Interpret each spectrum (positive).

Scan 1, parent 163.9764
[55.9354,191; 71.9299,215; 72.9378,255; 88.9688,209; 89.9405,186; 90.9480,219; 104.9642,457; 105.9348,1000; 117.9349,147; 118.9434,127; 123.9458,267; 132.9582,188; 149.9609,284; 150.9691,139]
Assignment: Likely inorganic or metal-containing ion. Confidence 0.80. RT = 7.4 min Energy setting: 30.

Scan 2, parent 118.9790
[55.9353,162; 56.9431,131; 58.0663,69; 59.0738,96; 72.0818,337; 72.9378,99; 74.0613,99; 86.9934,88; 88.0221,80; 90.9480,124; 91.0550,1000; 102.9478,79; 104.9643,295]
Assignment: Likely inorganic or metal-containing ion. This scan alone may not settle the call. Confidence 0.78. RT = 7.5 min Energy setting: 30.

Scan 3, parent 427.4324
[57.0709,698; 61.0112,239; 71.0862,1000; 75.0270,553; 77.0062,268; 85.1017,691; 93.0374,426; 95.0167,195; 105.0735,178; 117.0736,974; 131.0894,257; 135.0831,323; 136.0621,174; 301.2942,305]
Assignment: Small ions: 136.0621 C5H6N5+, 85.1017 C6H13+, 71.0862 C5H11+. Possible markers: 136.0621 (protonated adenine). No confident formula. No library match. RT = 7.5 min Energy setting: 30.

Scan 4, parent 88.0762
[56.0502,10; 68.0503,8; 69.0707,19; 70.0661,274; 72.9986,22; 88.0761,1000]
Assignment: Composition C4H10NO+; not identified further. Confidence 0.92. RT = 7.4 min Energy setting: 30.
Fragment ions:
m/z 70.0661 C4H8N+
m/z 88.0761 C4H10NO+ precursor
Candidates, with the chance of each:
Diethanolamine, OCCNCCO as [M+H-H2O]+, p=0.28
1,2-dimethylaziridin-2-ol, CN1CC1(C)O as [M+H]+, p=0.05
2-(1-Aziridinyl)ethanol, OCCN1CC1 as [M+H]+, p=0.04
not listed, p=0.63

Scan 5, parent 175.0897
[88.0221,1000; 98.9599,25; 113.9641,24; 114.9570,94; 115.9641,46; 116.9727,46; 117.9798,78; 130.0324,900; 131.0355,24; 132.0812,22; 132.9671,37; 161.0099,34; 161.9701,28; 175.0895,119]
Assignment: Ion C7H15N2OS+, likely [M+H]+ of C7H14N2OS; structure open. Confidence 0.89. RT = 7.4 min Energy setting: 30.
Fragment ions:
m/z 88.0221 C3H6NS+
m/z 130.0324 C5H8NOS+
m/z 175.0895 C7H15N2OS+ precursor
Candidates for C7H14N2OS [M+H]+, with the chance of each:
N,N-dimethylmorpholine-4-carbothioamide, CN(C)C(=S)N1CCOCC1, p=0.37
not listed, p=0.63

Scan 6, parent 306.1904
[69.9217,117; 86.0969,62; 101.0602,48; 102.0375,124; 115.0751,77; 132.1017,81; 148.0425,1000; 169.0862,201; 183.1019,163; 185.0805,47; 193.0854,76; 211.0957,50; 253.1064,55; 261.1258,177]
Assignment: Composition C14H28NO6+; not identified further. Another ion of the same compound would help confirm this. Some main peaks are unassigned, so the spectrum may be mixed. RT = 7.4 min Energy setting: 30.

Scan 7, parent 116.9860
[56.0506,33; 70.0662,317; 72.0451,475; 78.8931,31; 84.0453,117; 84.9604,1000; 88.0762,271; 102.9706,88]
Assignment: Mass differences fit CH4O to 84.9604. No confident formula. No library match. RT = 7.4 min Energy setting: 30.

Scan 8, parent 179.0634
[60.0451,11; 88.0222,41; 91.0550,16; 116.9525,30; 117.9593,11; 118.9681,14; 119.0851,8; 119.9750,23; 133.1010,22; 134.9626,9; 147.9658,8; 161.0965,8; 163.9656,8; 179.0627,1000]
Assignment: Likely inorganic or metal-containing ion. This scan alone may not settle the call. Confidence 0.78. RT = 7.4 min Energy setting: 30.

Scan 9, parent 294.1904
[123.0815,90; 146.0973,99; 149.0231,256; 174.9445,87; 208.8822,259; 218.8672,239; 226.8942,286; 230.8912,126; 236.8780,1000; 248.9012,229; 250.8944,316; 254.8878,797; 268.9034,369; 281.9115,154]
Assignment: Likely inorganic or metal-containing ion. Confidence 0.80. RT = 7.3 min Energy setting: 30.

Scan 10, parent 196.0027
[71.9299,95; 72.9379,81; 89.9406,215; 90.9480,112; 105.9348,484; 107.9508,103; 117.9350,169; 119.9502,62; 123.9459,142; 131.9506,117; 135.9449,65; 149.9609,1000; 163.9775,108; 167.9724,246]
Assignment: Likely inorganic or metal-containing ion. Confidence 0.80. RT = 7.4 min Energy setting: 30.

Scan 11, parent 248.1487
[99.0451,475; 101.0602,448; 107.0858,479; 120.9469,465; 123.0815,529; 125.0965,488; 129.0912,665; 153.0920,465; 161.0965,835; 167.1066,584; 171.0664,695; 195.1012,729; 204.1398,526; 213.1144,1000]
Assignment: Ion formula probably C11H22NO5+. Confidence 0.75. RT = 7.4 min Energy setting: 30.
Fragment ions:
m/z 99.0451 C5H7O2+
m/z 101.0602 C5H9O2+
m/z 107.0858 C8H11+
m/z 123.0815 C8H11O+
m/z 125.0965 C8H13O+
m/z 129.0912 C7H13O2+
m/z 153.0920 C9H13O2+
m/z 167.1066 C10H15O2+
m/z 171.0664 C8H11O4+

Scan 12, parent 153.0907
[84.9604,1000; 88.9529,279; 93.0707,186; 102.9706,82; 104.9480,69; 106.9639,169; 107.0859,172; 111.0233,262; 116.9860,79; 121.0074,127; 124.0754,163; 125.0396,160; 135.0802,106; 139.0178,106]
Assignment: Ion C9H13O2+, likely [M+H]+ of C9H12O2; structure open. Some main peaks are unassigned, so the spectrum may be mixed. RT = 7.4 min Energy setting: 30.

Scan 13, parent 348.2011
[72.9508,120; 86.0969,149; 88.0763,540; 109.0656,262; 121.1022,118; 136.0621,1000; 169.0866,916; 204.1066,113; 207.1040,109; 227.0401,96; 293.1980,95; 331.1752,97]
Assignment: Ion formula probably C16H30NO7+. This spectrum alone may not be enough to confirm it. Confidence 0.68. RT = 7.3 min Energy setting: 30.
Fragment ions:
m/z 109.0656 C7H9O+
m/z 121.1022 C9H13+
m/z 169.0866 C9H13O3+
m/z 331.1752 C16H27O7+

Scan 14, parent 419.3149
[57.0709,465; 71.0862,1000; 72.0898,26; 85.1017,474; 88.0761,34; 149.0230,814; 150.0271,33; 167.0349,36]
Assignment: Ion C26H43O4+, likely [M+H]+ of C26H42O4; structure open. This spectrum alone may not be enough to confirm it. Confidence 0.71. RT = 7.4 min Energy setting: 30.
Fragment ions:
m/z 57.0709 C4H9+
m/z 71.0862 C5H11+
m/z 85.1017 C6H13+
m/z 149.0230 C8H5O3+

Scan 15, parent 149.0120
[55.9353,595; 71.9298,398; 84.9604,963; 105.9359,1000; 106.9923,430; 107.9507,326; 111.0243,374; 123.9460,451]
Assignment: Likely inorganic or metal-containing ion. Confidence 0.80. RT = 7.5 min Energy setting: 30.

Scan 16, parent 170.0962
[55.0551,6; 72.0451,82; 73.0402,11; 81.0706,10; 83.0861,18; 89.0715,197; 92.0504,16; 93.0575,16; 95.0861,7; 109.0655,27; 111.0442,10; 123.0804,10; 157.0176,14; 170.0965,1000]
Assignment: Composition C12H12N+; not identified further. RT = 7.4 min Energy setting: 30.

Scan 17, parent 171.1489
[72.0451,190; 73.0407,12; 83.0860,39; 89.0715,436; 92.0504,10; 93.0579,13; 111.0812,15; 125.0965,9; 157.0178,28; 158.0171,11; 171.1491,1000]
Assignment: [M+H]+ of C9H18N2O; best candidate, uncertain: 3-Cyclohexyl-1,1-dimethylurea, CN(C)C(=O)NC1CCCCC1. Confidence 0.66. RT = 7.5 min Energy setting: 30.
Fragment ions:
m/z 72.0451 C3H6NO+
m/z 83.0860 C6H11+
m/z 89.0715 C3H9N2O+
m/z 171.1491 C9H19N2O+ precursor
Candidates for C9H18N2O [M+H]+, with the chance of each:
3-Cyclohexyl-1,1-dimethylurea, CN(C)C(=O)NC1CCCCC1, p=0.66
not listed, p=0.34

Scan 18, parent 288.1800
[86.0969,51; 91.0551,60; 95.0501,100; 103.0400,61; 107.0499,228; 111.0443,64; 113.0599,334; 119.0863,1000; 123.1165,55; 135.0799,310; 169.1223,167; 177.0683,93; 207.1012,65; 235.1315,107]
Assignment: Ion C14H26NO5+, likely [M+NH4]+ of C14H22O5; structure open. Confidence 0.75. RT = 7.5 min Energy setting: 30.
Fragment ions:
m/z 91.0551 C7H7+
m/z 95.0501 C6H7O+
m/z 103.0400 C4H7O3+
m/z 107.0499 C7H7O+
m/z 111.0443 C6H7O2+
m/z 113.0599 C6H9O2+
m/z 119.0863 C9H11+
m/z 123.1165 C9H15+
m/z 135.0799 C9H11O+
m/z 169.1223 C10H17O2+

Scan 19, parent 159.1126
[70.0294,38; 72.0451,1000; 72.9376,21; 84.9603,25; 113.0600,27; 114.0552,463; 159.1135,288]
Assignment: Tentatively N,N-dimethylmorpholine-4-carboxamide, CN(C)C(=O)N1CCOCC1 or a related isomer (C7H14N2O2, [M+H]+). Confidence 0.51. RT = 7.5 min Energy setting: 30.
Fragment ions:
m/z 72.0451 C3H6NO+
m/z 114.0552 C5H8NO2+
m/z 159.1135 C7H15N2O2+ precursor
Candidates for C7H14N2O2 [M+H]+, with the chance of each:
N,N-dimethylmorpholine-4-carboxamide, CN(C)C(=O)N1CCOCC1, p=0.39
not listed, p=0.61

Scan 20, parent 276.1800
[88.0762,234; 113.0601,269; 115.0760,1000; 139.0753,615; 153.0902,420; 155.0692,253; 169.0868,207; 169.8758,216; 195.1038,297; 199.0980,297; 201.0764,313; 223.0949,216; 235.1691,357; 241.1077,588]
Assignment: Ion formula probably C13H26NO5+. Some main peaks are unassigned, so the spectrum may be mixed. RT = 7.3 min Energy setting: 30.

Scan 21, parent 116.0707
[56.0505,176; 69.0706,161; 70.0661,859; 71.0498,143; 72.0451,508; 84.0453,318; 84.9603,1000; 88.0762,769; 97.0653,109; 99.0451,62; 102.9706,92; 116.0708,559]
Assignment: Ion C5H10NO2+, likely [M+H]+ of C5H9NO2; structure open. Confidence 0.77. RT = 7.4 min Energy setting: 30.
Fragment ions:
m/z 56.0505 C3H6N+
m/z 70.0661 C4H8N+
m/z 71.0498 C4H7O+
m/z 72.0451 C3H6NO+
m/z 84.0453 C4H6NO+
m/z 88.0762 C4H10NO+
m/z 99.0451 C5H7O2+
m/z 116.0708 C5H10NO2+ precursor

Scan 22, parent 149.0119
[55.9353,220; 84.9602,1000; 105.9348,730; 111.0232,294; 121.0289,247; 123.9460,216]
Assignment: Likely inorganic or metal-containing ion. Confidence 0.80. RT = 7.3 min Energy setting: 30.

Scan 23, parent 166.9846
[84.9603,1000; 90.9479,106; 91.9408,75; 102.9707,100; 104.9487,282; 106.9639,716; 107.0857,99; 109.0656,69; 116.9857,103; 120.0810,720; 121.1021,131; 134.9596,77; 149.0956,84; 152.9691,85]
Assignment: Likely inorganic or metal-containing ion. Confidence 0.80. RT = 7.5 min Energy setting: 30.

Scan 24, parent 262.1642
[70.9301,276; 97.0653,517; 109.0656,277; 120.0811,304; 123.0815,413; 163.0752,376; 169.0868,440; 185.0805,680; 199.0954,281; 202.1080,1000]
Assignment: Composition C12H24NO5+; not identified further. This scan alone may not settle the call. Confidence 0.94. RT = 7.3 min Energy setting: 30.
Fragment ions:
m/z 97.0653 C6H9O+
m/z 109.0656 C7H9O+
m/z 123.0815 C8H11O+
m/z 163.0752 C10H11O2+
m/z 169.0868 C9H13O3+
m/z 185.0805 C9H13O4+
m/z 202.1080 C9H16NO4+

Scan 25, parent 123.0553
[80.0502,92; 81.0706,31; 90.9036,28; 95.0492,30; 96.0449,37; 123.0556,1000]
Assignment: [M+H]+ of C6H6N2O; probably Nicotinamide, NC(=O)c1cccnc1 or a near isomer. Likely class: Pyridines and derivatives. Confidence 0.73. RT = 7.5 min Energy setting: 30.
Fragment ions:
m/z 80.0502 C5H6N+
m/z 96.0449 C5H6NO+
m/z 123.0556 C6H7N2O+ precursor
Candidates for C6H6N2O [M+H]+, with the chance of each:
Nicotinamide, NC(=O)c1cccnc1, p=0.44
Isonicotinamide, NC(=O)c1ccncc1, p=0.05
not listed, p=0.51

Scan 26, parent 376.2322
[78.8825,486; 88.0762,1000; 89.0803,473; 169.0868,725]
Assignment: Ion formula probably C18H34NO7+. This scan alone may not settle the call. Confidence 0.78. RT = 7.3 min Energy setting: 30.
Fragment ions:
m/z 88.0762 C4H10NO+
m/z 169.0868 C9H13O3+
Candidates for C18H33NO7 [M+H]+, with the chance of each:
CCCCCCCC1OCC(O)C(C(O)C(O)C(=O)N2CCOCC2)O1, p=0.20
CCCCCCC1(C)OCC(O)C(C(O)C(O)C(=O)N2CCOCC2)O1, p=0.07
CC(C)(C)OC(=O)CCOCCN(CCOCC=O)C(=O)OC(C)(C)C, p=0.04
not listed, p=0.69

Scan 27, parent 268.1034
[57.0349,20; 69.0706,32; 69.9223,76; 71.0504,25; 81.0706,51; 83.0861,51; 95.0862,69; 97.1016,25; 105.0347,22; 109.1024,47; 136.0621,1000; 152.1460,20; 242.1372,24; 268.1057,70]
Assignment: [M+H]+ of C10H13N5O4; probably Adenosine, Nc1ncnc2c1ncn2C1OC(CO)C(O)C1O or a near isomer. Confidence 0.79. RT = 7.3 min Energy setting: 30.
Fragment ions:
m/z 81.0706 C6H9+
m/z 83.0861 C6H11+
m/z 95.0862 C7H11+
m/z 136.0621 C5H6N5+
m/z 268.1057 C10H14N5O4+ precursor
Candidates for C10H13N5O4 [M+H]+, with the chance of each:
Adenosine, Nc1ncnc2c1ncn2C1OC(CO)C(O)C1O, p=0.39
not listed, p=0.61

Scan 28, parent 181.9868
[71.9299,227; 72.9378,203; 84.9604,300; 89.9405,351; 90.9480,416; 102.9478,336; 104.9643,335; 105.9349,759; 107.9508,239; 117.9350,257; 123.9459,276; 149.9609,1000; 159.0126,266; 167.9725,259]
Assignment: Likely inorganic or metal-containing ion. Confidence 0.80. RT = 7.4 min Energy setting: 30.

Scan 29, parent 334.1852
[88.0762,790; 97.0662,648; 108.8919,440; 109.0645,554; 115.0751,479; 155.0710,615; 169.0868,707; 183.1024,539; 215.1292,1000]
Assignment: Ion formula probably C15H28NO7+. Confidence 0.78. RT = 7.5 min Energy setting: 30.
Fragment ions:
m/z 88.0762 C4H10NO+
m/z 109.0645 C7H9O+
m/z 115.0751 C6H11O2+
m/z 155.0710 C8H11O3+
m/z 169.0868 C9H13O3+
m/z 183.1024 C10H15O3+
m/z 215.1292 C11H19O4+

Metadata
Sample origin: Homo sapiens
MS platform: Agilent 6545 QTOF
Run details: material: breast cancer cells; extract: 80% methanol; strain: MDA-MB-231; genotype: control (empty vector); chromatography: Reversed phase; Agilent InfityLab Poroshell 120 SB-C18 (100 x 2.1mm, 2.7um)
Project: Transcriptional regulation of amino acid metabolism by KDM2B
